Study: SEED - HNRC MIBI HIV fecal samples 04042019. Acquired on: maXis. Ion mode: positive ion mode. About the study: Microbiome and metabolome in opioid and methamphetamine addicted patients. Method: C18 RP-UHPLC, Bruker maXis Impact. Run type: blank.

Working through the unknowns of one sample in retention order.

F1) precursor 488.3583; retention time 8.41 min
233.190 | 999
121.065 | 755 C8H9O+
165.091 | 667
277.216 | 647
89.061 | 542
359.206 | 489 C18H31O7+
133.087 | 486
209.117 | 382 C12H17O3+
147.081 | 332
196.865 | 190
234.194 | 183
177.110 | 168
471.332 | 145 C26H47O7+ (loss of NH3)
278.220 | 144
315.180 | 117 C16H27O6+
80.949 | 116
360.215 | 90
166.092 | 86
-> Tentatively CC(C)(C)CC(C)(C)c1ccc(OCCOCCOCCOCCOCCOCCO)cc1 or a related isomer (C26H46O7, [M+NH4]+). Class: Benzene and substituted derivatives. Estimated probability 0.52.
Chance of each structure for C26H46O7 [M+NH4]+: 39% CC(C)(C)CC(C)(C)c1ccc(OCCOCCOCCOCCOCCOCCO)cc1 | 61% none of these

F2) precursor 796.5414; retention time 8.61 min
277.217 | 999 C18H29O2+
133.086 | 819
796.540 | 753 C40H78NO14+ (precursor)
177.113 | 561
233.191 | 560
779.516 | 293 C40H75O14+ (loss of NH3)
89.059 | 252 C4H9O2+
165.090 | 216
175.096 | 192
259.205 | 169 C18H27O+
87.044 | 142 C4H7O2+
191.107 | 136 C12H15O2+
121.065 | 136 C8H9O+
780.518 | 130
321.243 | 119 C20H33O3+
211.134 | 115 C12H19O3+
254.825 | 114
437.193 | 105
-> Tentatively Triton X-100.13, CC(C)(C)CC(C)(C)c1ccc(OCCOCCOCCOCCOCCOCCOCCOCCOCCOCCOCCOCCOCCO)cc1 or a related isomer (C40H74O14, [M+NH4]+). Estimated probability 0.52.
Chance of each structure for C40H74O14 [M+NH4]+: 33% Triton X-100.13, CC(C)(C)CC(C)(C)c1ccc(OCCOCCOCCOCCOCCOCCOCCOCCOCCOCCOCCOCCOCCO)cc1 | 11% CCCCCCCCc1ccc(OCCOCCOCCOCCOCCOCCOCCOCCOCCOCCOCCOCCOCCO)cc1 | 56% none of these

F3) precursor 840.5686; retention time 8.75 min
840.565 | 999 C42H82NO15+ (precursor)
133.086 | 947
277.215 | 696 C18H29O2+
177.112 | 525
823.538 | 460 C42H79O15+ (loss of NH3)
233.192 | 401
89.061 | 301 C4H9O2+
321.245 | 290 C20H33O3+
278.220 | 235
824.548 | 221
221.138 | 190
121.065 | 175 C8H9O+
131.068 | 164
175.098 | 151
259.206 | 145 C18H27O+
167.105 | 139
165.093 | 115
828.583 | 106
-> C42H82NO15+; most likely C42H78O15 as [M+NH4]+. No structure assigned. Estimated probability 0.88.
Chance of each structure for C42H78O15 [M+NH4]+: 19% Triton X-100.14, CC(C)(C)CC(C)(C)c1ccc(OCCOCCOCCOCCOCCOCCOCCOCCOCCOCCOCCOCCOCCOCCO)cc1 | 11% CCCCCCCCc1ccc(OCCOCCOCCOCCOCCOCCOCCOCCOCCOCCOCCOCCOCCOCCO)cc1 | 70% none of these

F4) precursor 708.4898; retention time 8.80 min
277.216 | 999 C18H29O2+
133.086 | 929
233.191 | 621
708.490 | 571 C36H70NO12+ (precursor)
177.113 | 522
89.060 | 413 C4H9O2+
691.464 | 304 C36H67O12+ (loss of NH3)
165.092 | 219
147.080 | 212
321.242 | 193 C20H33O3+
278.219 | 174
131.072 | 150
259.206 | 113 C18H27O+
121.066 | 111 C8H9O+
692.467 | 106
209.117 | 102 C12H17O3+
579.339 | 100 C28H51O12+
175.100 | 99
-> C36H70NO12+; most likely C36H66O12 as [M+NH4]+. No structure assigned. Estimated probability 0.87.
Chance of each structure for C36H66O12 [M+NH4]+: 26% Octoxynol-11, CC(C)(C)CC(C)(C)c1ccc(OCCOCCOCCOCCOCCOCCOCCOCCOCCOCCOCCO)cc1 | 20% CCCCCCCCc1ccc(OCCOCCOCCOCCOCCOCCOCCOCCOCCOCCOCCO)cc1 | 54% none of these

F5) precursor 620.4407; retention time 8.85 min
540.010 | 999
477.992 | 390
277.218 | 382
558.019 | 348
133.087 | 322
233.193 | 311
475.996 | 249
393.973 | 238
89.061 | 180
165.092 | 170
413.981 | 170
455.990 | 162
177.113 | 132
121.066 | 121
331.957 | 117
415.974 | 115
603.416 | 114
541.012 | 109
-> Composition C32H62NO10+; not identified further. A better scan would help confirm this. Much of the strong signal is not assigned to this ion.

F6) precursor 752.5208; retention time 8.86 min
133.087 | 999
277.217 | 973 C18H29O2+
752.515 | 754 C38H74NO13+ (precursor)
177.114 | 554
233.191 | 494
432.694 | 303
89.059 | 281 C4H9O2+
735.494 | 239 C38H71O13+ (loss of NH3)
165.093 | 228
221.139 | 190
736.502 | 175
278.223 | 165
430.695 | 165
175.098 | 165
147.080 | 162
321.247 | 161
121.067 | 152
254.828 | 122
-> Tentatively CC(C)(C)CC(C)(C)c1ccc(OCCOCCOCCOCCOCCOCCOCCOCCOCCOCCOCCOCCO)cc1 or a related isomer (C38H70O13, [M+NH4]+). Estimated probability 0.52.
Chance of each structure for C38H70O13 [M+NH4]+: 29% CC(C)(C)CC(C)(C)c1ccc(OCCOCCOCCOCCOCCOCCOCCOCCOCCOCCOCCOCCO)cc1 | 12% CCCCCCCCc1ccc(OCCOCCOCCOCCOCCOCCOCCOCCOCCOCCOCCOCCO)cc1 | 59% none of these

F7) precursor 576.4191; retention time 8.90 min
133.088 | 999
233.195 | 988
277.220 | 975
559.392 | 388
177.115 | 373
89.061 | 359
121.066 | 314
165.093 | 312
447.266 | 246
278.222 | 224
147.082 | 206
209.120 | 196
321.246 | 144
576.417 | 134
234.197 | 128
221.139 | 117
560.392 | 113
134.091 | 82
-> Mass differences fit NH3 to 559.392. Small ions: 121.066 C8H9O+, 89.061 C4H9O2+. Commonly read as 89.061 (polyethylene glycol unit), though other structures fit. No confident formula. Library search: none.

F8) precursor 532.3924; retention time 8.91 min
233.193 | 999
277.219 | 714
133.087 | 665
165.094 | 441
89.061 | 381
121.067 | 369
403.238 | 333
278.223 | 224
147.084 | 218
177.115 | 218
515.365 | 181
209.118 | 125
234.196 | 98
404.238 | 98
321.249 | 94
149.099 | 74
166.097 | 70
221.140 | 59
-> Mass differences fit NH3 to 515.365. Small ions: 89.061 C4H9O2+. Commonly read as 89.061 (polyethylene glycol unit), though other structures fit. No confident formula. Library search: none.

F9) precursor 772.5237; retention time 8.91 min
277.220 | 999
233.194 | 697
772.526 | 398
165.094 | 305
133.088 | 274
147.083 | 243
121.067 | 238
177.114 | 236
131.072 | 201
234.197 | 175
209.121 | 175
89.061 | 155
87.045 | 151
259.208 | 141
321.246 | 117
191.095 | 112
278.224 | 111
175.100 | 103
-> Small ions: 89.061 C4H9O2+, 87.045 C4H7O2+. Commonly read as 89.061 (polyethylene glycol unit), though other structures fit. No confident formula. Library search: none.

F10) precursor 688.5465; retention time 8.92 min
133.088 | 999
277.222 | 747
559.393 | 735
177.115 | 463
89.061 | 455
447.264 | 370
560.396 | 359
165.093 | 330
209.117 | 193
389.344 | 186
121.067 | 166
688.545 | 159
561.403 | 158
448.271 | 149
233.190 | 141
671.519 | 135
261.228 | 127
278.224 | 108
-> Mass differences fit NH3 to 671.519. Small ions: 89.061 C4H9O2+. Commonly read as 89.061 (polyethylene glycol unit), though other structures fit. No confident formula. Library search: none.

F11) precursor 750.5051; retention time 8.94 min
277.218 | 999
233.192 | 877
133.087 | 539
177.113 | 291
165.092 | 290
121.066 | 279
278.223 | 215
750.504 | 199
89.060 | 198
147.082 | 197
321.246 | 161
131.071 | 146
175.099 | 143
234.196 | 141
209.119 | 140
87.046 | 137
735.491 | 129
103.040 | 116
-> Small ions: 89.060 C4H9O2+, 87.046 C4H7O2+. Commonly read as 89.060 (polyethylene glycol unit), though other structures fit. No confident formula. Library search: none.

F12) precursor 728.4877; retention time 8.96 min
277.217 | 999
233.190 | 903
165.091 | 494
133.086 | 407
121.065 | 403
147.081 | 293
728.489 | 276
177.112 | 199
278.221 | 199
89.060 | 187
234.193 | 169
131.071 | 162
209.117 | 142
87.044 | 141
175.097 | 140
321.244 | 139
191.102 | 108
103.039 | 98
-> Small ions: 103.039 C4H7O3+, 89.060 C4H9O2+, 87.044 C4H7O2+. Commonly read as 89.060 (polyethylene glycol unit), though other structures fit. No confident formula. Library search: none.

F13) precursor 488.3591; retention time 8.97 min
133.086 | 999
165.090 | 939
233.191 | 927
121.066 | 922 C8H9O+
277.217 | 872
359.206 | 801 C18H31O7+ from *c1ccc(OCCOCCOCCOCCOCCOCCO)cc1
89.060 | 506
209.117 | 375 C12H17O3+
234.192 | 274
278.223 | 258
147.079 | 206
471.331 | 204 C26H47O7+ (loss of NH3)
177.116 | 125
321.243 | 125
360.211 | 111
149.101 | 100
166.094 | 95
271.156 | 92 C14H23O5+
-> Likely CC(C)(C)CC(C)(C)c1ccc(OCCOCCOCCOCCOCCOCCO)cc1 (C26H46O7, [M+NH4]+). Class: Benzene and substituted derivatives. Estimated probability 0.71.
Chance of each structure for C26H46O7 [M+NH4]+: 71% CC(C)(C)CC(C)(C)c1ccc(OCCOCCOCCOCCOCCOCCO)cc1 | 29% none of these

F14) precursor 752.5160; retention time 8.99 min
277.217 | 999 C18H29O2+
133.086 | 997
233.190 | 730
752.518 | 710 C38H74NO13+ (precursor)
177.112 | 467
735.493 | 343 C38H71O13+ (loss of NH3)
89.060 | 322 C4H9O2+
165.092 | 262
278.224 | 178
121.065 | 170 C8H9O+
131.070 | 155
175.100 | 152
209.119 | 148 C12H17O3+
488.654 | 144
234.195 | 140
221.139 | 136
321.243 | 135 C20H33O3+
736.491 | 129 C37H70NO13+ (loss of CH4)
-> Tentatively CC(C)(C)CC(C)(C)c1ccc(OCCOCCOCCOCCOCCOCCOCCOCCOCCOCCOCCOCCO)cc1 or a related isomer (C38H70O13, [M+NH4]+). Estimated probability 0.52.
Chance of each structure for C38H70O13 [M+NH4]+: 30% CC(C)(C)CC(C)(C)c1ccc(OCCOCCOCCOCCOCCOCCOCCOCCOCCOCCOCCOCCO)cc1 | 12% CCCCCCCCc1ccc(OCCOCCOCCOCCOCCOCCOCCOCCOCCOCCOCCOCCO)cc1 | 58% none of these

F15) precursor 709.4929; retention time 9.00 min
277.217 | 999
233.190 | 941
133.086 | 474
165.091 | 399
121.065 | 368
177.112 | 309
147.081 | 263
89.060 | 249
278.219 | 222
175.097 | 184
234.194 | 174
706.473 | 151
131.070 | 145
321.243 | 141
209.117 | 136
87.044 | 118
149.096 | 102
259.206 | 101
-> C36H70NO12+; most likely C36H66O12 as [M+NH4]+. No structure assigned. The selected precursor is its M+1 isotope peak. Estimated probability 0.78.

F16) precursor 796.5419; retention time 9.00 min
133.086 | 999
277.216 | 974 C18H29O2+
796.542 | 964 C40H78NO14+ (precursor)
177.113 | 669
233.189 | 640
89.060 | 356 C4H9O2+
779.513 | 355 C40H75O14+ (loss of NH3)
321.242 | 222 C20H33O3+
259.204 | 212 C18H27O+
165.091 | 210
191.106 | 210 C12H15O2+
221.137 | 176
278.220 | 160
147.082 | 155
87.045 | 147 C4H7O2+
780.515 | 127
121.066 | 122 C8H9O+
131.070 | 113
-> Tentatively Triton X-100.13, CC(C)(C)CC(C)(C)c1ccc(OCCOCCOCCOCCOCCOCCOCCOCCOCCOCCOCCOCCOCCO)cc1 or a related isomer (C40H74O14, [M+NH4]+). Estimated probability 0.52.
Chance of each structure for C40H74O14 [M+NH4]+: 33% Triton X-100.13, CC(C)(C)CC(C)(C)c1ccc(OCCOCCOCCOCCOCCOCCOCCOCCOCCOCCOCCOCCOCCO)cc1 | 11% CCCCCCCCc1ccc(OCCOCCOCCOCCOCCOCCOCCOCCOCCOCCOCCOCCOCCO)cc1 | 56% none of these

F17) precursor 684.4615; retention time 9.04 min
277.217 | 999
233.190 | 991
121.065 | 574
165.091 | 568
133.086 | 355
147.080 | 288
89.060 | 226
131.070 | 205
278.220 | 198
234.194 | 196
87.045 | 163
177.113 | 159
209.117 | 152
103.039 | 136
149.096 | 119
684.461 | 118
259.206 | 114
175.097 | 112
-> Small ions: 103.039 C4H7O3+, 89.060 C4H9O2+, 87.045 C4H7O2+. Commonly read as 89.060 (polyethylene glycol unit), though other structures fit. No confident formula. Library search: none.

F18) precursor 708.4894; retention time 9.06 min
277.217 | 999 C18H29O2+
133.086 | 949
233.191 | 735
708.486 | 706 C36H70NO12+ (precursor)
177.113 | 470
691.463 | 426 C36H67O12+ (loss of NH3)
89.060 | 388 C4H9O2+
165.092 | 336
121.064 | 227 C8H9O+
278.223 | 214
692.468 | 205
147.080 | 183
321.242 | 176 C20H33O3+
259.206 | 165 C18H27O+
221.139 | 131
209.116 | 128 C12H17O3+
234.195 | 125
175.097 | 104
-> C36H70NO12+; most likely C36H66O12 as [M+NH4]+. No structure assigned. Estimated probability 0.87.
Chance of each structure for C36H66O12 [M+NH4]+: 26% Octoxynol-11, CC(C)(C)CC(C)(C)c1ccc(OCCOCCOCCOCCOCCOCCOCCOCCOCCOCCOCCO)cc1 | 20% CCCCCCCCc1ccc(OCCOCCOCCOCCOCCOCCOCCOCCOCCOCCOCCO)cc1 | 54% none of these

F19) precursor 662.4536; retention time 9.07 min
277.219 | 999 C18H29O2+
233.192 | 939
121.066 | 593 C8H9O+
165.093 | 466
133.087 | 444
147.081 | 299
89.061 | 281 C4H9O2+
278.223 | 187
234.195 | 186
177.115 | 176
87.046 | 151 C4H7O2+
209.119 | 148 C12H17O3+
131.071 | 123
321.245 | 120 C20H33O3+
175.099 | 119
259.208 | 100 C18H27O+
647.442 | 95
149.097 | 93 C10H13O+
-> Tentatively CCCCCCCCc1ccc(OCCOCCOCCOCCOCCOCCOCCOCCOCCOC(C)=O)cc1 or a related isomer (C34H60O11, [M+NH4]+). A better scan would help confirm this. Estimated probability 0.51.
Chance of each structure for C34H60O11 [M+NH4]+: 20% CCCCCCCCc1ccc(OCCOCCOCCOCCOCCOCCOCCOCCOCCOC(C)=O)cc1 | 5% CC(=O)OCCOCCOCCOCCOCCOCCOCCOCCOCCOc1ccc(C(C)(C)CC(C)(C)C)cc1 (in silico) | 75% none of these

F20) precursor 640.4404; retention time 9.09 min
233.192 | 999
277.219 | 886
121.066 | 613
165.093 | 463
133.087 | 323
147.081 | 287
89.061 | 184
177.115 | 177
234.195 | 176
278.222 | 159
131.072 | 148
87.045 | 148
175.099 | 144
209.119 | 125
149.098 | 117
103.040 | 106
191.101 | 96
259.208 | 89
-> Small ions: 121.066 C8H9O+, 103.040 C4H7O3+, 89.061 C4H9O2+, 87.045 C4H7O2+. Commonly read as 89.061 (polyethylene glycol unit), though other structures fit. Formula candidates: C33H63NNaO9+ (score 0.08, explains 93%). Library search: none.

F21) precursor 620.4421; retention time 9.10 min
277.219 | 999 C18H29O2+
233.192 | 874
540.011 | 850
133.087 | 519
121.066 | 456 C8H9O+
165.093 | 433
558.021 | 305
477.995 | 296
147.081 | 237
177.113 | 234
89.061 | 227 C4H9O2+
278.223 | 186
475.997 | 184
455.992 | 178
393.976 | 175
234.197 | 166
209.119 | 162 C12H17O3+
415.978 | 140
-> Tentatively CCCCCCCCc1ccc(OCCOCCOCCOCCOCCOCCOCCOCCOCCO)cc1 or a related isomer (C32H58O10, [M+NH4]+). Class: Benzene and substituted derivatives. Estimated probability 0.52.
Chance of each structure for C32H58O10 [M+NH4]+: 30% Igepal CA, CC(C)(C)CC(C)(C)c1ccc(OCCOCCOCCOCCOCCOCCOCCOCCOCCO)cc1 | 13% CCCCCCCCc1ccc(OCCOCCOCCOCCOCCOCCOCCOCCOCCO)cc1 | 4% CC(C)CCCCCc1ccc(OCCOCCOCCOCCOCCOCCOCCOCCOCCO)cc1 | 53% none of these

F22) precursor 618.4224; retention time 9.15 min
277.216 | 999 C18H29O2+
233.190 | 947
540.007 | 633
133.086 | 562
121.065 | 472 C8H9O+
165.091 | 456
177.113 | 317
89.060 | 314 C4H9O2+
147.080 | 246
477.990 | 245
603.409 | 194
558.017 | 185
209.118 | 174 C12H17O3+
278.220 | 169
393.972 | 153
175.097 | 143
131.070 | 139
321.242 | 118 C20H33O3+
-> C32H60NO10+; most likely C32H56O10 as [M+NH4]+. No structure assigned. A better scan would help confirm this. Estimated probability 0.91.
Chance of each structure for C32H56O10 [M+NH4]+: 25% CCCCCCCCc1ccc(OCCOCCOCCOCCOCCOCCOCCOCCOC(C)=O)cc1 | 10% CC(=O)OCCOCCOCCOCCOCCOCCOCCOCCOc1ccc(C(C)(C)CC(C)(C)C)cc1 (in silico) | 65% none of these

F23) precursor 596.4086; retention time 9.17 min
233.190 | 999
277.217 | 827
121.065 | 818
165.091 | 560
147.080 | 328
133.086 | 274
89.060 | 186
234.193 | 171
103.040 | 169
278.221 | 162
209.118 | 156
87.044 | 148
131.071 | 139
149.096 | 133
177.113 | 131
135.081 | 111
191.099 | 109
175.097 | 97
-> Small ions: 103.040 C4H7O3+, 89.060 C4H9O2+, 87.044 C4H7O2+. Commonly read as 89.060 (polyethylene glycol unit), though other structures fit. No confident formula. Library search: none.

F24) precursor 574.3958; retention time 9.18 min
233.190 | 999
277.217 | 807 C18H29O2+
121.065 | 584 C8H9O+
165.091 | 511
133.086 | 399
147.080 | 265
177.112 | 191
234.193 | 184
89.060 | 177 C4H9O2+
278.220 | 164
209.117 | 157 C12H17O3+
103.039 | 123 C4H7O3+
149.096 | 120 C10H13O+
131.070 | 116
87.044 | 105 C4H7O2+
321.244 | 86 C20H33O3+
259.206 | 83 C18H27O+
135.081 | 77 C9H11O+
-> Tentatively CCCCCCCCc1ccc(OCCOCCOCCOCCOCCOCCOCCC(=O)OC)cc1 or a related isomer (C30H52O9, [M+NH4]+). Estimated probability 0.50.
Chance of each structure for C30H52O9 [M+NH4]+: 18% CCCCCCCCc1ccc(OCCOCCOCCOCCOCCOCCOCCC(=O)OC)cc1 | 82% none of these

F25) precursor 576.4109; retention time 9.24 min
277.217 | 999 C18H29O2+
233.191 | 840
133.085 | 654
165.091 | 415
89.060 | 359 C4H9O2+
177.112 | 350
121.065 | 308 C8H9O+
559.383 | 289 C30H55O9+ (loss of NH3)
447.257 | 240 C22H39O9+
278.220 | 212
147.081 | 165
209.117 | 154 C12H17O3+
576.410 | 153 C30H58NO9+ (precursor)
234.193 | 128
191.107 | 93 C12H15O2+
560.395 | 92
134.090 | 87
221.139 | 85
-> Tentatively Anapoe-X-114, CC(C)(C)CC(C)(C)c1ccc(OCCOCCOCCOCCOCCOCCOCCOCCO)cc1 (C30H54O9, [M+NH4]+). Estimated probability 0.59.
Chance of each structure for C30H54O9 [M+NH4]+: 59% Anapoe-X-114, CC(C)(C)CC(C)(C)c1ccc(OCCOCCOCCOCCOCCOCCOCCOCCO)cc1 | 41% none of these
